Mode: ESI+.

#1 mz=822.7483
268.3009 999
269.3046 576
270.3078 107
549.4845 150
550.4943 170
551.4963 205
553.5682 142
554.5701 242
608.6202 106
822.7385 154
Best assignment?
Tentative composition C51H98NO6+. The selected precursor is its M+2 isotope peak. Retention 27.4 min.

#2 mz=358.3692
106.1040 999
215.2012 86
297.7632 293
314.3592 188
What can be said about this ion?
Composition C22H48NO2+; not identified further. Some main peaks are unassigned, so the spectrum may be mixed. Retention 27.5 min.

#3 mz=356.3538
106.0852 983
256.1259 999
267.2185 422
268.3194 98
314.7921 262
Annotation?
Tentative composition C22H46NO2+. Some main peaks are unassigned, so the spectrum may be mixed. Retention 27.7 min.

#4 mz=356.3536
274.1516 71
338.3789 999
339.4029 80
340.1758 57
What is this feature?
Composition C22H46NO2+; not identified further. Some main peaks are unassigned, so the spectrum may be mixed. Retention 27.4 min.

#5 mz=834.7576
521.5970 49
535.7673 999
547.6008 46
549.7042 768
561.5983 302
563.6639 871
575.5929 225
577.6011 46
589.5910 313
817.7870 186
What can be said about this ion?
Tentative composition C52H100NO6+. Some main peaks are unassigned, so the spectrum may be mixed. Retention 27.5 min.

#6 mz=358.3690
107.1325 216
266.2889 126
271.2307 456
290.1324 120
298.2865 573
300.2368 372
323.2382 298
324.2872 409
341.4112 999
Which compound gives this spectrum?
Composition C22H48NO2+; not identified further. Retention 27.6 min.

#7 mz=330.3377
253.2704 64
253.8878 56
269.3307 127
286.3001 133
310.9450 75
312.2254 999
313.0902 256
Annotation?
Tentative composition C20H44NO2+. Some main peaks are unassigned, so the spectrum may be mixed. Retention 27.9 min.

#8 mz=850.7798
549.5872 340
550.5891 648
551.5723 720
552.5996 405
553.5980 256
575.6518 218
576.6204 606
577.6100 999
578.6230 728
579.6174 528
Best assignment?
Tentative composition C53H102NO6+. The selected precursor is its M+2 isotope peak. Retention 28.0 min.

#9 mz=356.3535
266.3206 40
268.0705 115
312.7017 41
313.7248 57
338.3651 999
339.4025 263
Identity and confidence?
Composition C22H46NO2+; not identified further. A better scan would help confirm this. Some main peaks are unassigned, so the spectrum may be mixed. Retention 27.2 min.

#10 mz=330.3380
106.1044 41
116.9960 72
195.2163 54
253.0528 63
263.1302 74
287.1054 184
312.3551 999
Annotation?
Tentative composition C20H44NO2+. Some main peaks are unassigned, so the spectrum may be mixed. Retention 26.9 min.

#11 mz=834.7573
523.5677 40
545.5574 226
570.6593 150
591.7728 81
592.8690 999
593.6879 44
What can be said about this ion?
Tentative composition C52H100NO6+. A better scan would help confirm this. Some main peaks are unassigned, so the spectrum may be mixed. Retention 27.8 min.

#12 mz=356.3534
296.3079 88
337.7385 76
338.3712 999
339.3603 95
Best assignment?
Composition C22H46NO2+; not identified further. Some main peaks are unassigned, so the spectrum may be mixed. Retention 26.8 min.

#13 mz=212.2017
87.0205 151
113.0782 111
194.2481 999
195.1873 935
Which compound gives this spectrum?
Composition C13H26NO+; not identified further. Some main peaks are unassigned, so the spectrum may be mixed. Retention 27.6 min.

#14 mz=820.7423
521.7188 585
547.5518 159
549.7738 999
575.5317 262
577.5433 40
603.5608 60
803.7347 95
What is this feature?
Tentative composition C51H98NO6+. Retention 27.3 min.

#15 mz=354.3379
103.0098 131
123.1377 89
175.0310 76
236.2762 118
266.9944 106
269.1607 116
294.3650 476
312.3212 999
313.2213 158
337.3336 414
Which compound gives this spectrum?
Tentative composition C22H44NO2+. Some main peaks are unassigned, so the spectrum may be mixed. Retention 27.0 min.

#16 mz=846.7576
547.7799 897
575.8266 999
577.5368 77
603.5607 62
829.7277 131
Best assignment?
Tentative composition C53H100NO6+. A better scan would help confirm this. Some main peaks are unassigned, so the spectrum may be mixed. Retention 27.3 min.

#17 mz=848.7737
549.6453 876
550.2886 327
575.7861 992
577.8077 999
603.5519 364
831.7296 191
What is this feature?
Tentative composition C53H102NO6+. Some main peaks are unassigned, so the spectrum may be mixed. Retention 27.7 min.

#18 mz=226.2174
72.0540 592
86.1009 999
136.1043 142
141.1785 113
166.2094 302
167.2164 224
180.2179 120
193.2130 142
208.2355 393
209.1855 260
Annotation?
Tentative composition C14H28NO+. A better scan would help confirm this. Some main peaks are unassigned, so the spectrum may be mixed. Retention 26.9 min.

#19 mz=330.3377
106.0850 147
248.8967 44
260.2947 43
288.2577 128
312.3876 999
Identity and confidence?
Tentative composition C20H44NO2+. Some main peaks are unassigned, so the spectrum may be mixed. Retention 27.0 min.

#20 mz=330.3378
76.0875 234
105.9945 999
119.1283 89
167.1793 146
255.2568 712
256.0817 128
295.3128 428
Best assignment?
Composition C20H44NO2+; not identified further. Some main peaks are unassigned, so the spectrum may be mixed. Retention 27.2 min.

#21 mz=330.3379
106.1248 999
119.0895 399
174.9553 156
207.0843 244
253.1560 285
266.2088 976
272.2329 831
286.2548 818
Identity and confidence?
Tentative composition C20H44NO2+. Some main peaks are unassigned, so the spectrum may be mixed. Retention 27.3 min.

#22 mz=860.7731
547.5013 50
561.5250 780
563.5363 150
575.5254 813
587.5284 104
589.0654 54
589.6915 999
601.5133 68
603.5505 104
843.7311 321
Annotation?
Composition C54H102NO6+; not identified further. Likely class: Glycerolipids. Retention 27.6 min.
Peaks: m/z 561.5250 C37H69O3+; m/z 575.5254 C34H71O6+; m/z 587.5284 C35H71O6+

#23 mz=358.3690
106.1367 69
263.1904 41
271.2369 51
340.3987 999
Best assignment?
Tentative composition C22H48NO2+. Some main peaks are unassigned, so the spectrum may be mixed. Retention 27.0 min.

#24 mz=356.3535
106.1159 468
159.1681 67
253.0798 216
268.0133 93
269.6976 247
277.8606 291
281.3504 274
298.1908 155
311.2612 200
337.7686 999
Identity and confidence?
Tentative composition C22H46NO2+. Some main peaks are unassigned, so the spectrum may be mixed. Retention 27.1 min.

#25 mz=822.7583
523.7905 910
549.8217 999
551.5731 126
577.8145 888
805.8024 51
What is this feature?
Tentative composition C51H100NO6+. A better scan would help confirm this. Some main peaks are unassigned, so the spectrum may be mixed. Retention 27.8 min.

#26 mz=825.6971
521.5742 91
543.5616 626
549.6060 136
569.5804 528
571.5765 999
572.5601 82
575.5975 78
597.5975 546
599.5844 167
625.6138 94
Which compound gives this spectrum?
Composition C51H94NaO6+; not identified further. A better scan would help confirm this. Retention 27.3 min.

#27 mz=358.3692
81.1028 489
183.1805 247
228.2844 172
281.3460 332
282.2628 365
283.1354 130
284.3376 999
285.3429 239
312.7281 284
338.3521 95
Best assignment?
Tentative composition C22H48NO2+. Some main peaks are unassigned, so the spectrum may be mixed. Retention 27.3 min.

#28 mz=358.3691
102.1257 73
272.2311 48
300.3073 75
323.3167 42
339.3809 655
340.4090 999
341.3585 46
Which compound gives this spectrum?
Tentative composition C22H48NO2+. A better scan would help confirm this. Some main peaks are unassigned, so the spectrum may be mixed. Retention 27.2 min.

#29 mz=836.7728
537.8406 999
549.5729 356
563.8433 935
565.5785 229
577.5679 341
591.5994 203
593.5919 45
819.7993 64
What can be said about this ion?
Composition C52H102NO6+; not identified further. A better scan would help confirm this. Some main peaks are unassigned, so the spectrum may be mixed. Retention 27.9 min.

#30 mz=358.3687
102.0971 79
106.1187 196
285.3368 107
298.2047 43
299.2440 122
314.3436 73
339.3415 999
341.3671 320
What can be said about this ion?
Tentative composition C22H48NO2+. Retention 27.8 min.

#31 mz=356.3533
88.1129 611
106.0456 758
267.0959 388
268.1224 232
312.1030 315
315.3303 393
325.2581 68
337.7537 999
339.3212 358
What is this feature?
Composition C22H46NO2+; not identified further. Retention 26.9 min.

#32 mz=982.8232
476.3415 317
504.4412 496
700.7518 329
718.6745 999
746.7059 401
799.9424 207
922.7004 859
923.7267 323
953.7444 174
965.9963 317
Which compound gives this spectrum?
Composition C58H113NO8P+; not identified further. Another ion of the same compound would help confirm this. Retention 27.3 min.

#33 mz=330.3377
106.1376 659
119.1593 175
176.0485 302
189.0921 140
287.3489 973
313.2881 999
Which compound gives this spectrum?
Tentative composition C20H44NO2+. Some main peaks are unassigned, so the spectrum may be mixed. Retention 27.8 min.

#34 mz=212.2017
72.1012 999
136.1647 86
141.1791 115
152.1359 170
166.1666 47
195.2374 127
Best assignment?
Tentative composition C13H26NO+. Some main peaks are unassigned, so the spectrum may be mixed. Retention 27.1 min.

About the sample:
Source: Homo sapiens
MS platform: LTQ Orbitrap Velos
Material: cells
Time: 48 h
Strain: HEK293T
Treatment: viral protein NSP10 plasmid
Title: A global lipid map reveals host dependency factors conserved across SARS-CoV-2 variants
